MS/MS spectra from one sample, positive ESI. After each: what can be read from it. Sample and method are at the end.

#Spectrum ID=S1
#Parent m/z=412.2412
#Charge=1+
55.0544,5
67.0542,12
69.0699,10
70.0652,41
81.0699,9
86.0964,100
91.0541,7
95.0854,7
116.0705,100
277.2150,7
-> By mass alone: 116.0705 C5H10NO2+, 95.0854 C7H11+, 91.0541 C7H7+, 86.0964 C5H12N+, 81.0699 C6H9+, 70.0652 C4H8N+, 69.0699 C5H9+, 67.0542 C5H7+, 55.0544 C4H7+. Commonly read as 86.0964 (leucine or isoleucine immonium), 70.0652 (proline immonium), though other structures fit. Retention 5.4 min.

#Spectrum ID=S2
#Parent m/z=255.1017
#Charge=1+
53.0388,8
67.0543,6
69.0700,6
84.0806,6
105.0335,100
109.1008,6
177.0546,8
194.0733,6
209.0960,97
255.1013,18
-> Likely Ketoprofen, CC(C(=O)O)c1cccc(C(=O)c2ccccc2)c1 (C16H14O3, [M+H]+). Class: Benzene and substituted derivatives. Retention 5.6 min.
Possible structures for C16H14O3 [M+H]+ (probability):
- Ketoprofen, CC(C(=O)O)c1cccc(C(=O)c2ccccc2)c1, p=0.84
- other, p=0.16
Peak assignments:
- 255.1013 C16H15O3+ precursor
- 209.0960 C15H13O+ loss of CH2O2
- 177.0546 C10H9O3+ (piece *C(=O)c1cccc(C(C)C(=O)O)c1)
- 105.0335 C7H5O+ benzoyl
- 69.0700 C5H9+
- 67.0543 C5H7+
- 53.0388 C4H5+

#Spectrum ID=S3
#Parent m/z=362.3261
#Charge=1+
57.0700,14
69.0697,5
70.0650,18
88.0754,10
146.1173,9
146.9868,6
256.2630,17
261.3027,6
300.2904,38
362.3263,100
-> [M+H]+ of C20H43NO4; a weak lead is CCCCCCCCCCCCN(CCOCCO)CCOCCO or something close to it. Retention 5.9 min.
Possible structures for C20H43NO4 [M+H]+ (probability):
- CCCCCCCCCCCCN(CCOCCO)CCOCCO, p=0.60
- other, p=0.40
Peak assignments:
- 362.3263 C20H44NO4+ precursor
- 300.2904 C18H38NO2+ loss of C2H6O2
- 256.2630 C16H34NO+
- 146.1173 C7H16NO2+
- 88.0754 C4H10NO+
- 70.0650 C4H8N+
- 69.0697 C5H9+
- 57.0700 C4H9+

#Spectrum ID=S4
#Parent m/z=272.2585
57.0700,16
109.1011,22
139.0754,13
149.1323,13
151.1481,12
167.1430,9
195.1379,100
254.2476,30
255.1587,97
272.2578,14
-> Ion formula probably C16H34NO2+. Much of the strong signal is not assigned to this ion. Retention 5.9 min.

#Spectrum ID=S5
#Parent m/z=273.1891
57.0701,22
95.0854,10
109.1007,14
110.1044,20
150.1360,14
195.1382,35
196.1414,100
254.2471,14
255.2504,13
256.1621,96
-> Ion formula probably C14H26NO4+. What was isolated is the M+1 isotope of that ion. Retention 5.9 min.

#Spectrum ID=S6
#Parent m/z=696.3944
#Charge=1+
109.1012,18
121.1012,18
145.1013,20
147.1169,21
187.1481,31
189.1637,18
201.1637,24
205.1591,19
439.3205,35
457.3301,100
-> [M+NH4]+ of C36H54O12; probably Medicagenic acid 3-O-b-glucuronide, CC1(C)CCC2(C(=O)O)CCC3(C)C(=CCC4C5(C)CC(O)C(OC6OC(C(=O)O)C(O)C(O)C6O)C(C)(C(=O)O)C5CCC43C)C2C1 or a near isomer. Retention 6.0 min.
Possible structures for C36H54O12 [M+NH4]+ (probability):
- Medicagenic acid 3-O-b-glucuronide, CC1(C)CCC2(C(=O)O)CCC3(C)C(=CCC4C5(C)CC(O)C(OC6OC(C(=O)O)C(O)C(O)C6O)C(C)(C(=O)O)C5CCC43C)C2C1, p=0.10
- other, p=0.90
Peak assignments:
- 457.3301 C29H45O4+
- 439.3205 C29H43O3+
- 205.1591 C14H21O+
- 201.1637 C15H21+
- 189.1637 C14H21+
- 187.1481 C14H19+
- 147.1169 C11H15+
- 145.1013 C11H13+
- 121.1012 C9H13+
- 109.1012 C8H13+

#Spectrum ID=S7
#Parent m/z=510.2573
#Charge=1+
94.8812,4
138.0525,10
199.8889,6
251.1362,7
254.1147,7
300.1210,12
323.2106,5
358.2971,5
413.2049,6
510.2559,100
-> C26H37N3NaO6+; most likely C26H37N3O6 as [M+Na]+. No structure assigned. Class: Carboxylic acids and derivatives. This ion alone may not settle the call. Retention 6.2 min.
Peak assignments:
- 510.2559 C26H37N3NaO6+ precursor
- 300.1210 C15H19NNaO4+
- 251.1362 C11H20N2NaO3+
- 138.0525 C5H9NNaO2+

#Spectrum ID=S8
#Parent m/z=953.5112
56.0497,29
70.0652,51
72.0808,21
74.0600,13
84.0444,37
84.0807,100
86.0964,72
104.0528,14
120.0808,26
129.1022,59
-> By mass alone: 129.1022 C6H13N2O+, 120.0808 C8H10N+, 86.0964 C5H12N+, 84.0807 C5H10N+, 84.0444 C4H6NO+, 74.0600 C3H8NO+, 72.0808 C4H10N+, 70.0652 C4H8N+, 56.0497 C3H6N+. Commonly read as 120.0808 (phenylalanine immonium), 86.0964 (leucine or isoleucine immonium), 84.0807 (lysine or pipecolate immonium), though other structures fit. Retention 6.2 min.

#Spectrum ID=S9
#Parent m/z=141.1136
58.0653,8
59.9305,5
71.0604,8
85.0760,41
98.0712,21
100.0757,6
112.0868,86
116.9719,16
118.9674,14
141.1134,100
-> Tentatively Methenamine, C1N2CN3CN1CN(C2)C3 (C6H12N4, [M+H]+). This spectrum alone may not be enough to confirm it. Retention 6.4 min.
Possible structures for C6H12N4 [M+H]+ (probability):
- Methenamine, C1N2CN3CN1CN(C2)C3, p=0.62
- other, p=0.38
Peak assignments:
- 141.1134 C6H13N4+ precursor
- 112.0868 C5H10N3+ loss of CH3N
- 98.0712 C4H8N3+ loss of C2H5N
- 85.0760 C4H9N2+ loss of C2H4N2
- 71.0604 C3H7N2+ loss of C3H6N2
- 58.0653 C3H8N+ loss of C3H5N3

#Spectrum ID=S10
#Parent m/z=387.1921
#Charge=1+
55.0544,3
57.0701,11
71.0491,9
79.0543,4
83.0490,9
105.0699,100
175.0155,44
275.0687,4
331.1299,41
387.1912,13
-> Losses from the precursor: C4H8 to 331.1299. By mass alone: 105.0699 C8H9+, 71.0491 C4H7O+, 57.0701 C4H9+. Formula candidates: C19H32O6P+ 0.12. Retention 6.5 min.

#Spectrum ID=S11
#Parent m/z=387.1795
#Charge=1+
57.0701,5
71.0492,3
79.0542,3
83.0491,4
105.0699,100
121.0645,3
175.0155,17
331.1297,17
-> Ion formula probably C22H27O6+. Retention 6.6 min.
Possible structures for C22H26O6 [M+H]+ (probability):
- Cc1ccc(C2OC3COC(c4ccc(C)cc4)OC3C(C(O)CO)O2)cc1, p=0.49
- other, p=0.51
Peak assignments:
- 105.0699 C8H9+
- 83.0491 C5H7O+
- 57.0701 C4H9+

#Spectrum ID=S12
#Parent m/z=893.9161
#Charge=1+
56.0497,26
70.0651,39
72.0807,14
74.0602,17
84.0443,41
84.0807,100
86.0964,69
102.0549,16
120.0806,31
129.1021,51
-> By mass alone: 120.0806 C8H10N+, 102.0549 C4H8NO2+, 86.0964 C5H12N+, 84.0807 C5H10N+, 84.0443 C4H6NO+, 74.0602 C3H8NO+, 72.0807 C4H10N+, 70.0651 C4H8N+, 56.0497 C3H6N+. Commonly read as 120.0806 (phenylalanine immonium), 86.0964 (leucine or isoleucine immonium), 84.0807 (lysine or pipecolate immonium), though other structures fit. Retention 6.7 min.

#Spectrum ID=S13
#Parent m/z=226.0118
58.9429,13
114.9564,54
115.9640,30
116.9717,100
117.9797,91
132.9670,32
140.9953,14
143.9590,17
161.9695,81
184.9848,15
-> Reads as inorganic or metal-containing ion. Retention 6.7 min.

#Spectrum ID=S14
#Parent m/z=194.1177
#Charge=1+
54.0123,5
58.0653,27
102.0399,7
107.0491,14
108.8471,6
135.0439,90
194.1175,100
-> Tentatively (4-carboxyphenyl)methyl-trimethylazanium, C[N+](C)(C)Cc1ccc(C(=O)O)cc1 (C11H16NO2, [M]+). Retention 6.7 min.
Possible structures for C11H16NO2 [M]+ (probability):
- (4-carboxyphenyl)methyl-trimethylazanium, C[N+](C)(C)Cc1ccc(C(=O)O)cc1, p=0.57
- (3-carboxyphenyl)methyl-trimethylazanium, C[N+](C)(C)Cc1cccc(C(=O)O)c1, p=0.06
- other, p=0.37
Peak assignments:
- 194.1175 C11H16NO2+ precursor
- 135.0439 C8H7O2+ loss of C3H9N
- 107.0491 C7H7O+ loss of C4H9NO
- 58.0653 C3H8N+

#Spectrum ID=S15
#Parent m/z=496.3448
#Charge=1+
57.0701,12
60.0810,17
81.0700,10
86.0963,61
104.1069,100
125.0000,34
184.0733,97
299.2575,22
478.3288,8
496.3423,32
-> By mass alone: 104.1069 C5H14NO+, 86.0963 C5H12N+, 81.0700 C6H9+, 60.0810 C3H10N+, 57.0701 C4H9+. Commonly read as 104.1069 (choline), though other structures fit. Formula candidates: C31H46NO4+ 0.11. Retention 7.4 min.

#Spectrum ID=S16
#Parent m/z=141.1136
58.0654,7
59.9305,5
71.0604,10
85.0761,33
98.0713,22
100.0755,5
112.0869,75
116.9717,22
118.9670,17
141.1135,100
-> Tentatively Methenamine, C1N2CN3CN1CN(C2)C3 (C6H12N4, [M+H]+). This spectrum alone may not be enough to confirm it. Retention 7.7 min.
Possible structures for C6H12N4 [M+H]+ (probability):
- Methenamine, C1N2CN3CN1CN(C2)C3, p=0.63
- other, p=0.37
Peak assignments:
- 141.1135 C6H13N4+ precursor
- 112.0869 C5H10N3+ loss of CH3N
- 98.0713 C4H8N3+ loss of C2H5N
- 85.0761 C4H9N2+ loss of C2H4N2
- 71.0604 C3H7N2+ loss of C3H6N2
- 58.0654 C3H8N+ loss of C3H5N3

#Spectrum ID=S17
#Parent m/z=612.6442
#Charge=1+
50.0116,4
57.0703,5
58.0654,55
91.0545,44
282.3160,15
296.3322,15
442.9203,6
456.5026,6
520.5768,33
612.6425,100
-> C43H82N+; most likely C43H82N as [M]+. No structure assigned. Retention 8.7 min.
Possible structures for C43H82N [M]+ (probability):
- CCCCCCCCCCCCCCCCCC[N+](C)(CCCCCCCCCCCCCCCCC)Cc1ccccc1 (in silico), p=0.20
- other, p=0.80
Peak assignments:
- 612.6425 C43H82N+ precursor
- 296.3322 C20H42N+
- 282.3160 C19H40N+
- 91.0545 C7H7+
- 58.0654 C3H8N+
- 57.0703 C4H9+

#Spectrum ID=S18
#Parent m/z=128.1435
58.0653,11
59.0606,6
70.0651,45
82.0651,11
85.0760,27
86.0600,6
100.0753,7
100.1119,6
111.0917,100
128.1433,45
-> C8H18N+; most likely C8H17N as [M+H]+. No structure assigned. Much of the strong signal is not assigned to this ion. Retention 9.3 min.

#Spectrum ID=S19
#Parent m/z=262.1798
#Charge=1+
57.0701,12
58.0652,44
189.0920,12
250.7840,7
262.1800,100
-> Ion formula probably C16H24NO2+. Retention 9.8 min.
Peak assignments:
- 262.1800 C16H24NO2+ precursor
- 58.0652 C3H8N+
- 57.0701 C4H9+

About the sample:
Sample origin: Mus musculus
Acquired on: Q Exactive
Study design: Fecal metabolomes of mice made hyperglycemic with streptozotocin or given a sham vehicle, then treated with antibiotic. The study asks how hyperglycemia affects gut metabolome resilience to antibiotic treatment.
Material: feces
Strain: C57BL/6J
Method: Q Exactive
Dataset: Hyperglycemic Gut Antibiotic Resilience
